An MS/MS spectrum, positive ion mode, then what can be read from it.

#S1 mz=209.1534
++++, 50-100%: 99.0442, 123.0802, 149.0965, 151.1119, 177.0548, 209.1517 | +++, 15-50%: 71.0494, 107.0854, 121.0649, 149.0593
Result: Small ions: 151.1119 C10H15O+, 149.0965 C10H13O+, 121.0649 C8H9O+, 107.0854 C8H11+, 99.0442 C5H7O2+, 71.0494 C4H7O+. RT 107 s.

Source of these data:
Sample origin: Homo sapiens
Mass spectrometer: Q Exactive
Sample metadata: material: stool; time: visit 2; extract: ethanol-water (9:1); treatment: sleep restriction/sleep loss; method: C18 reverse phase, positive mode, Q Exactive
Project: ONR Primary - Stool
